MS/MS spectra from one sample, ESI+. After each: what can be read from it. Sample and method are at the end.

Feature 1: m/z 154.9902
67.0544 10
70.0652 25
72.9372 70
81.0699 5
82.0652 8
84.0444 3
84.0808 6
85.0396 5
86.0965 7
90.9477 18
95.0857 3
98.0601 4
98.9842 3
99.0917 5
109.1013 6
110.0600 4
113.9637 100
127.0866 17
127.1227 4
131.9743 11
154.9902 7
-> Likely iron adduct ion: FeC4H7N2O+. (p = 0.95). Retention time: 145 s.

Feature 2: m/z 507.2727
60.0810 24 C3H10N+
67.0543 13 C5H7+
70.0652 62 C4H8N+
72.0808 21 C4H10N+
79.0543 8 C6H7+
81.0699 11 C6H9+
84.0444 9 C4H6NO+
84.0808 11 C5H10N+
85.0284 70 C4H5O2+
86.0964 64 C5H12N+
91.0543 10 C7H7+
93.0699 14 C7H9+
95.0854 9 C7H11+
97.0648 7 C6H9O+
110.0712 7
119.0855 16 C9H11+
120.0808 30 C8H10N+
123.0803 7 C8H11O+
126.0219 41 C2H8NO3S+
137.0961 9 C9H13O+
144.1019 14 C7H14NO2+
175.1482 10 C13H19+
185.1325 11 C14H17+
201.1235 7 C9H17N2O3+
203.1432 10 C14H19O+
221.1536 11 C14H21O2+
382.2589 20 C21H36NO5+
507.2735 100 precursor
-> Likely formula C23H42N2O8S ([M+H]+, ion C23H43N2O8S+). This scan alone may not settle the call. (p = 0.72). Retention time: 146 s.

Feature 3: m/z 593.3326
55.0545 4
70.0652 14 C4H8N+
72.0808 4 C4H10N+
84.0808 3
86.0964 11 C5H12N+
110.0712 3
120.0808 6 C8H10N+
136.0758 13 C8H10NO+
164.0706 12 C9H10NO2+
180.1018 5 C10H14NO2+
211.1230 15 C14H15N2+
212.1308 10
225.1385 11 C15H17N2+
269.1283 5 C16H17N2O2+
270.1360 7
271.1441 10 C16H19N2O2+
283.1442 6 C17H19N2O2+
285.1597 39 C17H21N2O2+
343.1650 51 C19H23N2O4+
344.1727 100 C19H24N2O4+•
345.1731 3
468.2490 10 C26H34N3O5+
469.2566 7
593.3329 46 precursor
-> Likely formula C33H44N4O6 ([M+H]+, ion C33H45N4O6+). (p = 0.74). Retention time: 147 s.
Structure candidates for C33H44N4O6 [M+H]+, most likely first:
- CCC1=C(C)C(CC2=NC(=Cc3[nH]c(CC4NC(=O)C(C)C4CC)c(C)c3CCC(=O)O)C(CCC(=O)O)=C2C)NC1=O (in silico) (0.17)
- other (0.83)

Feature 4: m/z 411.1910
70.0652 5 C4H8N+
72.0808 6 C4H10N+
89.0385 5 C7H5+
89.1073 3
91.0541 4 C7H7+ benzyl/tropylium
117.0334 18 C8H5O+
119.0491 10 C8H7O+ from *C=Cc1ccc(O)cc1
145.0284 54 C9H5O2+
147.0440 53 C9H7O2+ coumaroyl acylium
149.0596 6 C9H9O2+
177.0546 100 C10H9O3+ feruloyl acylium
218.1175 5 C13H16NO2+ from *CCCCNC(=O)C=Cc1ccc(O)cc1
235.1442 31 C13H19N2O2+ from *NCCCCNC(=O)C=Cc1ccc(O)cc1
265.1546 25 C14H21N2O3+
411.1901 8 precursor
-> Likely COc1cc(C=CC(=O)NCCCCNC(=O)C=Cc2ccc(O)cc2)ccc1O (C23H26N2O5, [M+H]+). Class: Cinnamic acids and derivatives. (p = 0.73). Retention time: 147 s.
Structure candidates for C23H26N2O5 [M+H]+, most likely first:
- COc1cc(C=CC(=O)NCCCCNC(=O)C=Cc2ccc(O)cc2)ccc1O (0.73)
- Coumaroyl feruloylputrescine, COc1cc(C=CC(=O)N(CCCCN)C(=O)C=Cc2ccc(O)cc2)ccc1O (0.04)
- other (0.23)

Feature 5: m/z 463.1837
67.0543 3 C5H7+
70.0651 12 C4H8N+
72.0808 4 C4H10N+
81.0699 6 C6H9+
86.0964 12 C5H12N+
91.0542 3 C7H7+
93.0698 5 C7H9+
95.0855 4 C7H11+
105.0699 8 C8H9+
107.0854 4 C8H11+
119.0854 5 C9H11+
120.0806 5 C8H10N+
126.0219 32
131.0855 4 C10H11+
133.1012 4 C10H13+
145.1013 4 C11H13+
147.1168 4 C11H15+
157.1013 4 C12H13+
159.1169 7 C12H15+
160.1202 5
161.1325 5 C12H17+
199.1481 4 C15H19+
200.1516 5
208.0638 4 C13H8N2O+•
214.1670 4
320.2450 7
338.2559 15
463.1835 100 precursor
-> Tentatively Diferuloyl putrescine, COc1cc(C=CC(=O)NCCCCNC(=O)C=Cc2ccc(O)c(OC)c2)ccc1O (C24H28N2O6, [M+Na]+). Class: Cinnamic acids and derivatives. This scan alone may not settle the call. (p = 0.62). Retention time: 148 s.
Structure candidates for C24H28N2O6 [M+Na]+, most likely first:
- Diferuloyl putrescine, COc1cc(C=CC(=O)NCCCCNC(=O)C=Cc2ccc(O)c(OC)c2)ccc1O (0.62)
- COc1ccc(C=CC(=O)NCCCCNC(=O)C=Cc2ccc(OC)c(O)c2)cc1O (0.04)
- other (0.34)

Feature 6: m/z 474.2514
58.9953 12 C2H3S+
67.0543 8 C5H7+
70.0652 16 C4H8N+
71.0856 20 C5H11+
79.0542 7 C6H7+
81.0698 11 C6H9+
85.0106 16 C4H5S+
86.0059 32 C3H4NS+
86.0964 19 C5H12N+
88.0214 10 C3H6NS+
91.0542 12 C7H7+
93.0698 9 C7H9+
99.0805 8 C6H11O+
102.0372 15 C4H8NS+
105.0699 9 C8H9+
131.0162 17 C5H7O2S+
131.0856 8 C10H11+
132.0114 100 C4H6NO2S+
134.0268 7 C4H8NO2S+
148.0426 59 C5H10NO2S+
157.1012 7 C12H13+
175.1117 8 C12H15O+
176.0376 11 C6H10NO3S+
263.2008 9 C17H27O2+
289.2163 7 C19H29O2+
291.1955 12 C18H27O3+
438.2306 27 C23H36NO5S+ (2 H2O lost)
456.2412 22 C23H38NO6S+ (H2O lost)
-> Likely formula C23H39NO7S ([M+H]+, ion C23H40NO7S+). Class: Carboxylic acids and derivatives. (p = 0.86). Retention time: 150 s.

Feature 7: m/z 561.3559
67.0544 11 C5H7+
69.0699 10 C5H9+
70.0652 49 C4H8N+
72.0808 18 C4H10N+
81.0699 15 C6H9+
84.0444 14 C4H6NO+
86.0965 53 C5H12N+
93.0699 11 C7H9+
105.0699 13 C8H9+
107.0855 12 C8H11+
109.1013 10 C8H13+
116.0706 11 C5H10NO2+
119.0854 10 C9H11+
120.0808 16 C8H10N+
126.0220 98 C2H8NO3S+
133.1014 10 C10H13+
145.1014 8 C11H13+
147.1169 9 C11H15+
159.1171 17 C12H15+
161.1322 11 C12H17+
192.1025 14 C11H14NO2+
319.2412 11 C16H35N2O2S+
337.2515 18 C16H37N2O3S+
355.2630 13
462.2676 56 C26H40NO4S+ (C2H13NO3 lost)
480.2776 100 C26H42NO5S+ (C2H11NO2 lost)
498.2841 11
561.3568 28 precursor
-> Tentative composition C28H53N2O7S+. (p = 0.55). Retention time: 150 s.

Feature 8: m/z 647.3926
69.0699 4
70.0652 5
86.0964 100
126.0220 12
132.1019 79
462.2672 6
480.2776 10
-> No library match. No confident formula. By mass alone: 132.1019 C6H14NO2+, 86.0964 C5H12N+. Possible markers: 86.0964 (leucine or isoleucine immonium). Retention time: 150 s.

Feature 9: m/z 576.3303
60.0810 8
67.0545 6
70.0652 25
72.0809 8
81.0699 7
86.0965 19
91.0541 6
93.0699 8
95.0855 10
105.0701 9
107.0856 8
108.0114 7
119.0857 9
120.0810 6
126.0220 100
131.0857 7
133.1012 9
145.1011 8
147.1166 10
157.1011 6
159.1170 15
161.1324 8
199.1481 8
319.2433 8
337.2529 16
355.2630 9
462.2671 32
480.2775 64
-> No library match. No confident formula. By mass alone: 161.1324 C12H17+, 159.1170 C12H15+, 157.1011 C12H13+, 147.1166 C11H15+, 145.1011 C11H13+, 133.1012 C10H13+, 131.0857 C10H11+, 120.0810 C8H10N+, 119.0857 C9H11+, 107.0856 C8H11+, 105.0701 C8H9+, 95.0855 C7H11+, 93.0699 C7H9+, 91.0541 C7H7+, 86.0965 C5H12N+, 81.0699 C6H9+, 72.0809 C4H10N+, 70.0652 C4H8N+, 67.0545 C5H7+, 60.0810 C3H10N+. Possible markers: 86.0965 (leucine or isoleucine immonium), 70.0652 (proline immonium). Retention time: 150 s.

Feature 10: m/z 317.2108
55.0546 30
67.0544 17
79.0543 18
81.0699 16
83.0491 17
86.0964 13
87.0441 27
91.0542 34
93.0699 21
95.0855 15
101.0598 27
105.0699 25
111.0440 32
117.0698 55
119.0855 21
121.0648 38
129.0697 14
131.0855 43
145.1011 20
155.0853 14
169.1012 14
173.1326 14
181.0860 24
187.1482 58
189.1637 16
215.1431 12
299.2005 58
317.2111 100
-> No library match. No confident formula. Neutral losses: H2O to 299.2005. By mass alone: 173.1326 C13H17+, 169.1012 C13H13+, 155.0853 C12H11+, 145.1011 C11H13+, 131.0855 C10H11+, 129.0697 C10H9+, 121.0648 C8H9O+, 119.0855 C9H11+, 117.0698 C9H9+, 111.0440 C6H7O2+, 105.0699 C8H9+, 101.0598 C5H9O2+, 95.0855 C7H11+, 93.0699 C7H9+, 91.0542 C7H7+, 87.0441 C4H7O2+, 86.0964 C5H12N+, 83.0491 C5H7O+, 81.0699 C6H9+, 79.0543 C6H7+, 67.0544 C5H7+, 55.0546 C4H7+. Possible markers: 91.0542 (benzyl or tropylium), 86.0964 (leucine or isoleucine immonium). Retention time: 151 s.

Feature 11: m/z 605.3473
70.0653 42 C4H8N+
72.0808 12 C4H10N+
81.0700 7 C6H9+
84.0446 8 C4H6NO+
84.0808 7 C5H10N+
86.0964 23 C5H12N+
90.0550 73 C3H8NO2+
90.0914 20 C4H12NO+
93.0699 8 C7H9+
95.0856 10 C7H11+
105.0699 10 C8H9+
107.0856 7 C8H11+
108.0112 7 C2H6NO2S+
119.0854 9 C9H11+
120.0809 13 C8H10N+
126.0220 100 C2H8NO3S+
133.1017 7 C10H13+
145.1013 10 C11H13+
147.1169 8 C11H15+
159.1168 12 C12H15+
161.1326 9 C12H17+
229.1558 8
319.2422 7
337.2520 19 C16H37N2O3S+
355.2639 10
357.1812 14
462.2669 37 C26H40NO4S+
480.2778 66 C26H42NO5S+
-> Tentative composition C29H53N2O9S+. (p = 0.63). Retention time: 151 s.

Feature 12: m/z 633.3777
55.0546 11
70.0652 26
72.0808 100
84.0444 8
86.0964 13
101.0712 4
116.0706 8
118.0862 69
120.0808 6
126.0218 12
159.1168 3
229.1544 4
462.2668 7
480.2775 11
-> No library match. No confident formula. By mass alone: 120.0808 C8H10N+, 118.0862 C5H12NO2+, 116.0706 C5H10NO2+, 86.0964 C5H12N+, 84.0444 C4H6NO+, 72.0808 C4H10N+, 70.0652 C4H8N+, 55.0546 C4H7+. Possible markers: 70.0652 (proline immonium). Retention time: 152 s.

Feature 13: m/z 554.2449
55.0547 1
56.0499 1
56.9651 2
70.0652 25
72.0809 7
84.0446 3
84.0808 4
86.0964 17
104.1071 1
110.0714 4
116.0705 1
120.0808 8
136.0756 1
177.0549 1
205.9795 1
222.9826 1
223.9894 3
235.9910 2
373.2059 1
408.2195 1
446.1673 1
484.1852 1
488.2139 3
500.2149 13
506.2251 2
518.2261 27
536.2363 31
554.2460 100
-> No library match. Ranked ion formulas (unconfirmed): C24H36N5O10+ 0.17. Neutral losses: 3 H2O to 500.2149. By mass alone: 120.0808 C8H10N+, 110.0714 C5H8N3+, 86.0964 C5H12N+, 84.0808 C5H10N+, 84.0446 C4H6NO+, 72.0809 C4H10N+, 70.0652 C4H8N+. Possible markers: 120.0808 (phenylalanine immonium), 70.0652 (proline immonium). Retention time: 152 s.

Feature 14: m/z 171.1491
55.0546 16 C4H7+
56.0498 3
69.0700 5 C5H9+
70.0652 3
72.0444 53 C3H6NO+ (C6H13N lost)
72.0808 23 C4H10N+ (C5H9NO lost)
83.0855 15 C6H11+ (C3H8N2O lost)
84.0444 100 C4H6NO+ (C5H13N lost)
86.0964 17 C5H12N+ (C4H7NO lost)
89.0709 44 C3H9N2O+ (C6H10 lost)
98.0965 10 C6H12N+ (C3H7NO lost)
100.0757 4 C5H10NO+ (C4H9N lost)
107.0855 3
111.0805 4 C7H11O+ (C2H8N2 lost)
125.0965 3
126.0550 4
126.0914 9 C7H12NO+ (C2H7N lost)
130.0499 72
143.1179 7 C7H15N2O+ (C2H4 lost)
153.0910 3
171.1491 55 precursor
-> Tentative composition C9H19N2O+. (p = 0.57). Retention time: 152 s.

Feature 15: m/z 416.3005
55.0546 9 C4H7+
67.0544 16 C5H7+
69.0700 9 C5H9+
70.0653 53 C4H8N+
72.0808 36 C4H10N+
79.0544 14 C6H7+
81.0700 24 C6H9+
84.0444 21 C4H6NO+
84.0808 21 C5H10N+
86.0964 100 C5H12N+
87.0998 9
91.0542 10 C7H7+
93.0700 20 C7H9+
95.0855 18 C7H11+
105.0701 11 C8H9+
107.0856 13 C8H11+
109.1013 9 C8H13+
110.0714 8
119.0855 10 C9H11+
120.0807 8 C8H10N+
121.1014 9 C9H13+
130.0499 11 C5H8NO3+
277.2169 13
295.2252 14
338.0850 32
356.0948 10
398.1057 45
398.2363 17
-> Tentative composition C22H42NO6+. Another ion of the same compound would help confirm this. (p = 0.72). Retention time: 153 s.

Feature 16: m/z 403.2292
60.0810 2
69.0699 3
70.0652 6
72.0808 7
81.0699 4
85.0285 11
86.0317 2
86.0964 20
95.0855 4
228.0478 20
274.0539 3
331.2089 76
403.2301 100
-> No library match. No confident formula. By mass alone: 95.0855 C7H11+, 86.0964 C5H12N+, 85.0285 C4H5O2+, 81.0699 C6H9+, 72.0808 C4H10N+, 70.0652 C4H8N+. Possible markers: 86.0964 (leucine or isoleucine immonium). Retention time: 153 s.

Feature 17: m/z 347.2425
55.0546 13 C4H7+
67.0544 29 C5H7+
69.0700 16 C5H9+
79.0542 19 C6H7+
81.0699 43 C6H9+
83.0855 8 C6H11+
91.0542 15 C7H7+
93.0699 24 C7H9+
95.0855 31 C7H11+
97.1012 7 C7H13+
105.0699 12 C8H9+
107.0854 13 C8H11+
109.1012 20 C8H13+
113.0598 7 C6H9O2+
119.0855 10 C9H11+
121.1012 18 C9H13+
131.0855 8 C10H11+
133.1012 13 C10H13+
135.1169 7 C10H15+
145.1010 10 C11H13+
147.1168 10 C11H15+
153.0908 7 C9H13O2+
159.1167 7 C12H15+
167.1064 7 C10H15O2+
257.1903 10 C18H25O+ (H10O5 lost)
275.2006 62 C18H27O2+ (H8O4 lost)
293.2112 100 C18H29O3+ (3 H2O lost)
311.2220 18 C18H31O4+ (2 H2O lost)
-> Likely formula C18H34O6 ([M+H]+, ion C18H35O6+). Class: Fatty Acyls. (p = 0.97). Retention time: 154 s.
Structure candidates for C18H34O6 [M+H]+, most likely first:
- Phloionic acid, O=C(O)CCCCCCCC(O)C(O)CCCCCCCC(=O)O (0.30)
- other (0.70)

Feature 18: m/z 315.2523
55.0546 16 C4H7+
67.0543 51 C5H7+
69.0700 24 C5H9+
79.0543 18 C6H7+
81.0699 66 C6H9+
83.0855 11 C6H11+
91.0542 7 C7H7+
93.0699 22 C7H9+
95.0855 64 C7H11+
97.0648 6 C6H9O+
97.1012 8 C7H13+
105.0699 7 C8H9+
107.0855 16 C8H11+
109.1012 30 C8H13+
119.0855 7 C9H11+
121.1012 16 C9H13+
123.1168 14 C9H15+
131.0855 6 C10H11+
133.1011 8 C10H13+
135.1169 13 C10H15+
137.1325 7 C10H17+
147.1168 7 C11H15+
161.1323 7 C12H17+
243.2107 9 C18H27+ (H8O4 lost)
255.1127 7
261.2213 22 C18H29O+ (3 H2O lost)
279.2319 100 C18H31O2+ (2 H2O lost)
297.2426 18 C18H33O3+ (H2O lost)
-> Tentatively the lipid FA 18:1;O2 (C18H34O4, [M+H]+). (p = 0.54). Retention time: 155 s.

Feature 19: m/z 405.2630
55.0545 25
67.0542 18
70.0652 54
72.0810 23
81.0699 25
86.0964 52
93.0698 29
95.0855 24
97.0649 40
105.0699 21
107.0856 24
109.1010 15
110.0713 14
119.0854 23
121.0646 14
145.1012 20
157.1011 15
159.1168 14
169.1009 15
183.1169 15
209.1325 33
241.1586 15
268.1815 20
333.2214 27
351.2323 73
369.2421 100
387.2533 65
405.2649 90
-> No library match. No confident formula. Neutral losses: H2O to 387.2533, 2 H2O to 369.2421, 3 H2O to 351.2323. By mass alone: 169.1009 C13H13+, 159.1168 C12H15+, 157.1011 C12H13+, 145.1012 C11H13+, 121.0646 C8H9O+, 119.0854 C9H11+, 110.0713 C5H8N3+, 109.1010 C8H13+, 107.0856 C8H11+, 105.0699 C8H9+, 97.0649 C6H9O+, 95.0855 C7H11+, 93.0698 C7H9+, 86.0964 C5H12N+, 81.0699 C6H9+, 72.0810 C4H10N+, 70.0652 C4H8N+, 67.0542 C5H7+, 55.0545 C4H7+. Possible markers: 86.0964 (leucine or isoleucine immonium), 70.0652 (proline immonium). Retention time: 156 s.

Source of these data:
Instrument: Q Exactive
Run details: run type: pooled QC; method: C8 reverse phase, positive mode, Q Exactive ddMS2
Title: Mice GIMap Small-Intestine Positive
Accession: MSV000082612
